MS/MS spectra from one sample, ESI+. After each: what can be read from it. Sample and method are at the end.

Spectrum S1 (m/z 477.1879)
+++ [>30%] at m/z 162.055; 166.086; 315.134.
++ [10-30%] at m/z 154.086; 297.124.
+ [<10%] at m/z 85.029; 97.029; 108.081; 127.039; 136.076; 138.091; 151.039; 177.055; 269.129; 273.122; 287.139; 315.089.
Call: Precursor loses C6H10O5 to 315.134, C6H12O6 to 297.124. Ranked ion formulas (unconfirmed): C23H29N2O9+ (98% of fragment height). Under C23H29N2O9+: peaks explained: 315.134 C17H19N2O4+, 297.124 C17H17N2O3+, 287.139 C16H19N2O3+, 269.129 C16H17N2O2+, 166.086 C9H12NO2+, 162.055 C9H8NO2+, 154.086 C8H12NO2+, 138.091 C8H12NO+, 136.076 C8H10NO+, 85.029 C4H5O2+. RT = 4.2 min

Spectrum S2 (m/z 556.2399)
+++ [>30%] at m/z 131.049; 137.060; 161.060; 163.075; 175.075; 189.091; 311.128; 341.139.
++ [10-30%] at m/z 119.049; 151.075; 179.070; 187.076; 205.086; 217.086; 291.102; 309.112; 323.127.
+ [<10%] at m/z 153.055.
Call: Tentatively COc1cc(C(OC2OC(CO)C(O)C(O)C2O)C(CO)Oc2ccc(C=CCO)cc2OC)ccc1O or a related isomer (C26H34O12, [M+NH4]+). RT = 3.8 min.
Chance of each structure for C26H34O12 [M+NH4]+: Citrusin A, COc1cc(C=CCO)ccc1OC(CO)C(O)c1ccc(OC2OC(CO)C(O)C(O)C2O)c(OC)c1, p=0.30; COc1ccc(C(OC2OC(CO)C(O)C(O)C2O)C(CO)Oc2ccc(C=CCO)cc2OC)cc1O, p=0.13; COc1cc(C(OC2OC(CO)C(O)C(O)C2O)C(CO)Oc2ccc(C=CCO)cc2OC)ccc1O, p=0.11; COc1cc(C(O)C(CO)Oc2ccc(C=CCOC3OC(CO)C(O)C(O)C3O)cc2OC)ccc1O, p=0.07; COc1cc(C(O)C(COC2OC(CO)C(O)C(O)C2O)Oc2ccc(C=CCO)cc2OC)ccc1O, p=0.07; other, p=0.32
Peaks: 119.049 C8H7O+; 131.049 C9H7O+; 137.060 C8H9O2+; 151.075 C9H11O2+; 153.055 C8H9O3+; 161.060 C10H9O2+; 163.075 C10H11O2+; 175.075 C11H11O2+; 179.070 C10H11O3+; 187.076 C12H11O2+; 189.091 C12H13O2+; 205.086 C12H13O3+; 217.086 C13H13O3+; 291.102 C19H15O3+

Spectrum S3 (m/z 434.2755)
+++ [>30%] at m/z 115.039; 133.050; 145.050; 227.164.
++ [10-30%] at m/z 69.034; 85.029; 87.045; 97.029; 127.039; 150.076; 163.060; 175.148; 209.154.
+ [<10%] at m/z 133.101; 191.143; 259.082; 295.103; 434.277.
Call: Likely formula C21H36O8 ([M+NH4]+, ion C21H40NO8+). This scan alone may not settle the call. RT = 4.2 min.
Peaks: 69.034 C4H5O+; 85.029 C4H5O2+; 87.045 C4H7O2+; 97.029 C5H5O2+; 115.039 C5H7O3+; 127.039 C6H7O3+; 133.050 C5H9O4+; 133.101 C10H13+; 145.050 C6H9O4+; 150.076 C5H12NO4+; 163.060 C6H11O5+; 175.148 C13H19+; 191.143 C13H19O+; 209.154 C13H21O2+; 227.164 C13H23O3+; 434.277 C21H40NO8+ (precursor)

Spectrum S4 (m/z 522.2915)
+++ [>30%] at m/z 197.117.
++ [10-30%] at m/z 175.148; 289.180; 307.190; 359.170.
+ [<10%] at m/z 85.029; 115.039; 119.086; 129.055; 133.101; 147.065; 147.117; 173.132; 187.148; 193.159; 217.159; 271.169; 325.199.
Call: Likely formula C24H40O11 ([M+NH4]+, ion C24H44NO11+). RT = 4.0 min.
Peaks: 85.029 C4H5O2+; 133.101 C10H13+; 147.065 C6H11O4+; 147.117 C11H15+; 173.132 C13H17+; 175.148 C13H19+; 187.148 C14H19+; 193.159 C13H21O+; 197.117 C11H17O3+; 271.169 C18H23O2+; 359.170 C17H27O8+

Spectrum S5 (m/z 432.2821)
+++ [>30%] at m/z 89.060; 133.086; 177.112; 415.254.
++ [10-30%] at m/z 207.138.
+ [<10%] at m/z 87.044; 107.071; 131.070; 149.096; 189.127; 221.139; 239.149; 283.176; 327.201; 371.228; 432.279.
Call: [M+NH4]+ of C18H38O10, probably Nonaethylene glycol, OCCOCCOCCOCCOCCOCCOCCOCCOCCO. Class: Organooxygen compounds. RT = 3.9 min.
Chance of each structure for C18H38O10 [M+NH4]+: Nonaethylene glycol, OCCOCCOCCOCCOCCOCCOCCOCCOCCO, p=0.87; other, p=0.13
Peaks: 87.044 C4H7O2+; 89.060 C4H9O2+ (*CCOCCO); 133.086 C6H13O3+ (*CCOCCOCCO); 177.112 C8H17O4+ (*CCOCCOCCOCCO); 207.138 C13H19O2+; 221.139 C10H21O5+ (*CCOCCOCCOCCOCCO); 371.228 C16H35O9+ (*OCCOCCOCCOCCOCCOCCOCCOCCO); 415.254 C18H39O10+ (NH3 lost); 432.279 C18H42NO10+ (precursor)

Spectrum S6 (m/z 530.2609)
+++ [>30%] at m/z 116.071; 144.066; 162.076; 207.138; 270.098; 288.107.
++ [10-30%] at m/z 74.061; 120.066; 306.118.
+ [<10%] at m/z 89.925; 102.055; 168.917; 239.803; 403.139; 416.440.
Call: Ranked ion formulas (unconfirmed): C25H40NO11+ (76% of fragment height). Under C25H40NO11+: fragments: 306.118 C12H20NO8+, 288.107 C12H18NO7+, 270.098 C12H16NO6+, 207.138 C13H19O2+, 162.076 C6H12NO4+. RT = 4.2 min

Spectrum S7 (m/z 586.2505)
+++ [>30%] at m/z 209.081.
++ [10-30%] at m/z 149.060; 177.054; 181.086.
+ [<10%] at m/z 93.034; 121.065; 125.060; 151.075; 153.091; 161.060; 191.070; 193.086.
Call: Tentatively Citrusin B, COc1cc(C(O)C(CO)Oc2c(OC)cc(C=CCO)cc2OC)ccc1OC1OC(CO)C(O)C(O)C1O or a related isomer (C27H36O13, [M+NH4]+). RT = 4.1 min.
Chance of each structure for C27H36O13 [M+NH4]+: Citrusin B, COc1cc(C(O)C(CO)Oc2c(OC)cc(C=CCO)cc2OC)ccc1OC1OC(CO)C(O)C(O)C1O, p=0.30; Guaiacylglycerol beta-sinapyl ether 7-O-glucoside, COc1cc(C(OC2OC(CO)C(O)C(O)C2O)C(CO)Oc2c(OC)cc(C=CCO)cc2OC)ccc1O, p=0.11; COc1cc(C(O)C(CO)Oc2c(OC)cc(C=CCOC3OC(CO)C(O)C(O)C3O)cc2OC)ccc1O, p=0.03; other, p=0.56
Peaks: 93.034 C6H5O+; 149.060 C9H9O2+; 153.091 C9H13O2+; 161.060 C10H9O2+; 177.054 C10H9O3+; 181.086 C10H13O3+; 191.070 C11H11O3+; 193.086 C11H13O3+; 209.081 C11H13O4+

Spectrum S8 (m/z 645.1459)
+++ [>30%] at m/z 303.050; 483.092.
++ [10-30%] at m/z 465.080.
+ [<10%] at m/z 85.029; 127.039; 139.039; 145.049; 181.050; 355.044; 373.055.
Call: Likely formula C30H28O16 ([M+H]+, ion C30H29O16+). RT = 4.1 min.
Peaks: 85.029 C4H5O2+; 139.039 C7H7O3+; 303.050 C15H11O7+; 483.092 C24H19O11+

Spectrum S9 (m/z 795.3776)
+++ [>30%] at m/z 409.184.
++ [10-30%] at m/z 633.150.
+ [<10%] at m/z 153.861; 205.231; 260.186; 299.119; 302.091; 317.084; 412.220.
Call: Best ion formula, uncertain: C38H60NaO16+. RT = 4.0 min.
Peaks: 317.084 C11H18NaO9+; 409.184 C19H30NaO8+

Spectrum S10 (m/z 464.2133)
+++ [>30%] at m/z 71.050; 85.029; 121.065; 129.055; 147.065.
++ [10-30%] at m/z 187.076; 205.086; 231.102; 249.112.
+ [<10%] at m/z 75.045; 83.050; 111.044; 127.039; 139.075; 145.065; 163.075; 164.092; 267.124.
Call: Tentatively CC1OC(OCC2OC(OCCc3ccc(O)cc3)C(O)C(O)C2O)C(O)C(O)C1O or a related isomer (C20H30O11, [M+NH4]+). Class: Organooxygen compounds. RT = 3.8 min.
Chance of each structure for C20H30O11 [M+NH4]+: crosatoside B, CC1OC(OC2C(OCCc3ccc(O)cc3)OC(CO)C(O)C2O)C(O)C(O)C1O, p=0.08; CC1OC(OCC2OC(Oc3ccc(CCO)cc3)C(O)C(O)C2O)C(O)C(O)C1O, p=0.07; CC1OC(OCC2OC(OCCc3ccc(O)cc3)C(O)C(O)C2O)C(O)C(O)C1O, p=0.05; other, p=0.80
Peaks: 71.050 C4H7O+; 75.045 C3H7O2+; 83.050 C5H7O+; 85.029 C4H5O2+; 111.044 C6H7O2+; 121.065 C8H9O+; 127.039 C6H7O3+; 129.055 C6H9O3+; 139.075 C8H11O2+; 145.065 C10H9O+; 147.065 C6H11O4+; 163.075 C10H11O2+; 164.092 C6H14NO4+; 187.076 C12H11O2+; 205.086 C12H13O3+; 231.102 C14H15O3+; 249.112 C14H17O4+; 267.124 C14H19O5+

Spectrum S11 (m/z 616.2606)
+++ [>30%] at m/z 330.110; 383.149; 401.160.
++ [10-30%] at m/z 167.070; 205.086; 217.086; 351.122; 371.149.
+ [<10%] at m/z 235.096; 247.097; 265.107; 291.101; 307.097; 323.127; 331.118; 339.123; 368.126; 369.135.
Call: Likely formula C28H38O14 ([M+NH4]+, ion C28H42NO14+). Much of the strong signal is not assigned to this ion. RT = 3.9 min

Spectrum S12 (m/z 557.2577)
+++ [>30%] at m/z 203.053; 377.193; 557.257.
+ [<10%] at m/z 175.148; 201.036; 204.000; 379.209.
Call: Tentatively CC1=C(C=CC(C)OC2OC(CO)C(O)C(O)C2O)C(C)(C)CC(OC2OC(CO)C(O)C(O)C2O)C1 or a related isomer (C25H42O12, [M+Na]+). Class: Prenol lipids. RT = 3.8 min.
Chance of each structure for C25H42O12 [M+Na]+: CC1=C(C=CC(C)OC2OC(CO)C(O)C(O)C2O)C(C)(C)CC(OC2OC(CO)C(O)C(O)C2O)C1, p=0.61; other, p=0.39
Peaks: 175.148 C13H19+; 203.053 C6H12NaO6+; 377.193 C19H30NaO6+; 557.257 C25H42NaO12+ (precursor)

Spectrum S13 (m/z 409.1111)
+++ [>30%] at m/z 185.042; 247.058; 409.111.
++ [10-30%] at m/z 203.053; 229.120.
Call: Tentatively Sinapoylhexoside, COc1cc(C=CC(=O)OC2OC(CO)C(O)C(O)C2O)cc(OC)c1O or a related isomer (C17H22O10, [M+Na]+). RT = 3.9 min.
Chance of each structure for C17H22O10 [M+Na]+: Sinapoylhexoside, COc1cc(C=CC(=O)OC2OC(CO)C(O)C(O)C2O)cc(OC)c1O, p=0.12; Sinapic acid O-glucoside, COc1cc(C=CC(=O)O)cc(OC)c1OC1OC(CO)C(O)C(O)C1O, p=0.07; other, p=0.81
Peaks: 185.042 C6H10NaO5+; 203.053 C6H12NaO6+; 229.120 C13H18NaO2+; 247.058 C11H12NaO5+; 409.111 C17H22NaO10+ (precursor)

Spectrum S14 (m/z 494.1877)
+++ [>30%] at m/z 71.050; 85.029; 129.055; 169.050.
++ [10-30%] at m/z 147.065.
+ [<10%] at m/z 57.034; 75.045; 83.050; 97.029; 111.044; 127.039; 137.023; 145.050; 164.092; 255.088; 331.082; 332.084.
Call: Tentatively COc1cc(C(=O)O)ccc1OC1OC(CO)C(O)C(O)C1OC1OC(C)C(O)C(O)C1O or a related isomer (C20H28O13, [M+NH4]+). Class: Tannins. RT = 4.0 min.
Peaks: 57.034 C3H5O+; 71.050 C4H7O+; 75.045 C3H7O2+; 83.050 C5H7O+; 85.029 C4H5O2+; 111.044 C6H7O2+; 127.039 C6H7O3+; 129.055 C6H9O3+; 145.050 C6H9O4+; 147.065 C6H11O4+; 164.092 C6H14NO4+; 169.050 C8H9O4+; 332.084 C9H18NO12+

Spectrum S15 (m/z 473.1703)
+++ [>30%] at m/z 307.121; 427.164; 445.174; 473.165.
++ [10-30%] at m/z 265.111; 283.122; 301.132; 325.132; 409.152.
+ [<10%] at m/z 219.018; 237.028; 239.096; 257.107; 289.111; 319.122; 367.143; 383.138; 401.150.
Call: Reads as metal adduct ion. RT = 3.8 min

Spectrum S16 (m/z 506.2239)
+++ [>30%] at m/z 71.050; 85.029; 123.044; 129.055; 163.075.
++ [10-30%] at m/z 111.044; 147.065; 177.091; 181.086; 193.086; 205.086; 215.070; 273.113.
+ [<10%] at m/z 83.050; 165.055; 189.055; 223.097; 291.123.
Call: Tentatively C=CCc1cc(OC)c(O)c(OC2OC(COC3OC(C)C(O)C(O)C3O)C(O)C(O)C2O)c1 or a related isomer (C22H32O12, [M+NH4]+). Class: Organooxygen compounds. RT = 3.9 min.
Chance of each structure for C22H32O12 [M+NH4]+: C=CCc1cc(OC)c(O)c(OC2OC(COC3OC(C)C(O)C(O)C3O)C(O)C(O)C2O)c1, p=0.16; COc1cc(C=CCO)ccc1OC1OC(COC2OC(C)C(O)C(O)C2O)C(O)C(O)C1O, p=0.03; other, p=0.81
Peaks: 71.050 C4H7O+; 83.050 C5H7O+; 85.029 C4H5O2+; 111.044 C6H7O2+; 123.044 C7H7O2+; 129.055 C6H9O3+; 147.065 C6H11O4+; 163.075 C10H11O2+; 165.055 C9H9O3+; 177.091 C11H13O2+; 181.086 C10H13O3+; 189.055 C11H9O3+; 193.086 C11H13O3+; 205.086 C12H13O3+; 215.070 C13H11O3+; 223.097 C12H15O4+; 273.113 C16H17O4+

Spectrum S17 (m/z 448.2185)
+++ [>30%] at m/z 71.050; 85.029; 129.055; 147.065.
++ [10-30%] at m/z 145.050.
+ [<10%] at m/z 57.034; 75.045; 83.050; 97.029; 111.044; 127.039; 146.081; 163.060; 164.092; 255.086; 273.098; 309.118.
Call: Tentatively CC1OC(OC2C(O)C(CO)OC(OCCc3ccccc3)C2O)C(O)C(O)C1O or a related isomer (C20H30O10, [M+NH4]+). Class: Organooxygen compounds. RT = 4.2 min.
Chance of each structure for C20H30O10 [M+NH4]+: 2-Phenylethyl D-rutinoside, CC1OC(OCC2OC(OCCc3ccccc3)C(O)C(O)C2O)C(O)C(O)C1O, p=0.30; CC1OC(OC2C(O)C(CO)OC(OCCc3ccccc3)C2O)C(O)C(O)C1O, p=0.05; CC1OC(OC2C(OCCc3ccccc3)OC(CO)C(O)C2O)C(O)C(O)C1O, p=0.04; other, p=0.61
Peaks: 71.050 C4H7O+; 75.045 C3H7O2+; 83.050 C5H7O+; 85.029 C4H5O2+; 111.044 C6H7O2+; 127.039 C6H7O3+; 129.055 C6H9O3+; 145.050 C6H9O4+; 147.065 C6H11O4+; 164.092 C6H14NO4+

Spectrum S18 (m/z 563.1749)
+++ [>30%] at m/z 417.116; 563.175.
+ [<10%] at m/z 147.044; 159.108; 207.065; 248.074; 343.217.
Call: Best ion formula, uncertain: C25H32NaO13+. RT = 4.2 min.
Peaks: 147.044 C9H7O2+; 207.065 C11H11O4+; 417.116 C19H22NaO9+; 563.175 C25H32NaO13+ (precursor)

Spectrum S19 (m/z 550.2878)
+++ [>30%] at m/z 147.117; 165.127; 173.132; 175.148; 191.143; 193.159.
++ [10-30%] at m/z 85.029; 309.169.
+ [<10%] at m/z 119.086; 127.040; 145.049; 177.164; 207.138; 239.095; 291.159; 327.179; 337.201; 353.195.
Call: Best ion formula, uncertain: C25H44NO12+. This scan alone may not settle the call. RT = 4.1 min.
Peaks: 85.029 C4H5O2+; 119.086 C9H11+; 127.040 C6H7O3+; 145.049 C6H9O4+; 147.117 C11H15+; 165.127 C11H17O+; 173.132 C13H17+; 175.148 C13H19+; 177.164 C13H21+; 191.143 C13H19O+; 193.159 C13H21O+; 207.138 C13H19O2+; 291.159 C17H23O4+; 309.169 C17H25O5+; 337.201 C19H29O5+; 353.195 C19H29O6+

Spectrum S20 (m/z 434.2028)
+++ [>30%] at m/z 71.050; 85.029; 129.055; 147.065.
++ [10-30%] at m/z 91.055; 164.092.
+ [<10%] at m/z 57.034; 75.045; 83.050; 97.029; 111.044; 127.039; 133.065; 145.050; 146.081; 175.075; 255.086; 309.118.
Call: Tentatively CC1OC(OC2C(OCc3ccccc3)OC(CO)C(O)C2O)C(O)C(O)C1O or a related isomer (C19H28O10, [M+NH4]+). Class: Organooxygen compounds. RT = 3.9 min.
Chance of each structure for C19H28O10 [M+NH4]+: hydrangeifolin I, CC1OC(OCC2OC(OCc3ccccc3)C(O)C(O)C2O)C(O)C(O)C1O, p=0.15; CC1OC(OC2C(OCc3ccccc3)OC(CO)C(O)C2O)C(O)C(O)C1O, p=0.12; other, p=0.73
Peaks: 57.034 C3H5O+; 71.050 C4H7O+; 75.045 C3H7O2+; 83.050 C5H7O+; 85.029 C4H5O2+; 91.055 C7H7+; 97.029 C5H5O2+; 111.044 C6H7O2+; 127.039 C6H7O3+; 129.055 C6H9O3+; 145.050 C6H9O4+; 147.065 C6H11O4+; 164.092 C6H14NO4+

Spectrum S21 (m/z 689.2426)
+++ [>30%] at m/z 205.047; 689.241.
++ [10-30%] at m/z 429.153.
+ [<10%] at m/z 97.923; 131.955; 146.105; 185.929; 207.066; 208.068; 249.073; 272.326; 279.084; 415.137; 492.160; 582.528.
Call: Likely formula C32H42O15 ([M+Na]+, ion C32H42NaO15+). RT = 4.2 min.
Chance of each structure for C32H42O15 [M+Na]+: COc1cc(C(O)C(CO)Oc2c(OC)cc(C(O)C(CO)Oc3c(OC)cc(C(O)C(O)CO)cc3OC)cc2OC)ccc1O (in silico), p=0.13; other, p=0.87
Peaks: 205.047 C9H10NaO4+; 207.066 C11H11O4+; 249.073 C11H14NaO5+; 279.084 C12H16NaO6+; 415.137 C20H24NaO8+; 429.153 C21H26NaO8+; 492.160 C22H29NaO11+•; 689.241 C32H42NaO15+ (precursor)

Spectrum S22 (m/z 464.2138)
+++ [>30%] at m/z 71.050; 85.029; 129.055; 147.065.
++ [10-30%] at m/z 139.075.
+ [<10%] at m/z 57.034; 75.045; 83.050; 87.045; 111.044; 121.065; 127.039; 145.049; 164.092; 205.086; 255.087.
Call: Tentatively CC1OC(OCC2OC(OCCc3ccc(O)cc3)C(O)C(O)C2O)C(O)C(O)C1O or a related isomer (C20H30O11, [M+NH4]+). Class: Organooxygen compounds. RT = 4.2 min.
Chance of each structure for C20H30O11 [M+NH4]+: crosatoside B, CC1OC(OC2C(OCCc3ccc(O)cc3)OC(CO)C(O)C2O)C(O)C(O)C1O, p=0.08; CC1OC(OCC2OC(Oc3ccc(CCO)cc3)C(O)C(O)C2O)C(O)C(O)C1O, p=0.07; CC1OC(OCC2OC(OCCc3ccc(O)cc3)C(O)C(O)C2O)C(O)C(O)C1O, p=0.05; other, p=0.80
Peaks: 57.034 C3H5O+; 71.050 C4H7O+; 75.045 C3H7O2+; 83.050 C5H7O+; 85.029 C4H5O2+; 111.044 C6H7O2+; 121.065 C8H9O+; 127.039 C6H7O3+; 129.055 C6H9O3+; 139.075 C8H11O2+; 145.049 C6H9O4+; 147.065 C6H11O4+; 164.092 C6H14NO4+

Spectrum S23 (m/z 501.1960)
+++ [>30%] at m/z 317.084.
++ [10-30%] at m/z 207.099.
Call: Ranked ion formulas (unconfirmed): C21H34NaO12+ (81% of fragment height). RT = 4.2 min

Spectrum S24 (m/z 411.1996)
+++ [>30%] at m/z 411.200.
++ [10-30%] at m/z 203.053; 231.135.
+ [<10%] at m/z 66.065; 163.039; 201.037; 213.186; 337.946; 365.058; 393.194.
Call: Likely formula C19H32O8 ([M+Na]+, ion C19H32NaO8+). RT = 3.8 min.
Chance of each structure for C19H32O8 [M+Na]+: Rehmaionoside C, CC(=O)C=CC1(O)C(C)(C)CCCC1(C)OC1OC(CO)C(O)C(O)C1O, p=0.08; icariside B5, CC1=CC(=O)CC(C)(C)C1(O)CCC(C)OC1OC(CO)C(O)C(O)C1O, p=0.04; other, p=0.88
Peaks: 163.039 C9H7O3+; 201.037 C6H10NaO6+; 203.053 C6H12NaO6+; 231.135 C13H20NaO2+; 411.200 C19H32NaO8+ (precursor)

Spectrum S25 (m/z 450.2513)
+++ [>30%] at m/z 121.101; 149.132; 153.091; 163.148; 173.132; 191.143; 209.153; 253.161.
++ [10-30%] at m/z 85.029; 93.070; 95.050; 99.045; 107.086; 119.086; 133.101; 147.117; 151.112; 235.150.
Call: Fragments with one fitting formula: 173.132 C13H17+, 163.148 C12H19+, 151.112 C10H15O+, 149.132 C11H17+, 147.117 C11H15+, 133.101 C10H13+, 121.101 C9H13+, 119.086 C9H11+, 107.086 C8H11+, 99.045 C5H7O2+, 95.050 C6H7O+, 93.070 C7H9+, 85.029 C4H5O2+. RT = 3.8 min

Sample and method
Source: Phormium tenax
Mass spectrometer: Orbitrap Fusion
Material: leaf
Setting: botanical garden, adult live plants
Dataset: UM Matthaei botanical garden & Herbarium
Keywords: Plant peptides
